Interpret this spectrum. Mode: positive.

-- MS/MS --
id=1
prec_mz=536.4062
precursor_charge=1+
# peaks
  86.097 = 3
  87.045 = 5 (C4H7O2+)
  89.060 = 1
  101.108 = 45 (C5H13N2+)
  105.071 = 1
  147.081 = 2
  161.096 = 8 (C11H13O+)
  162.099 = 2
  175.111 = 8 (C12H15O+)
  189.128 = 4 (C13H17O+)
  245.190 = 4
  247.206 = 6 (C17H27O+)
  287.918 = 1
  302.247 = 19 (C20H32NO+)
  305.784 = 2
  347.305 = 100 (C22H39N2O+ (loss of C8H15NO4))
  374.270 = 1
  389.228 = 1
  392.279 = 2
  393.205 = 1
  393.282 = 8
  434.290 = 12 (C25H40NO5+ (loss of C5H14N2))
Call: Tentative composition C30H54N3O5+. (p = 0.51). Retention 288 s.

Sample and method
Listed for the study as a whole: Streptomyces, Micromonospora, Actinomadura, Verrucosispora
Acquired on: Q Exactive
Time: 7 days
Medium: medium A1
Extract: ethyl acetate
Strain: PTE-015
Material: bacterial culture crude extract
Method: Q Exactive, C18, positive mode
Dataset: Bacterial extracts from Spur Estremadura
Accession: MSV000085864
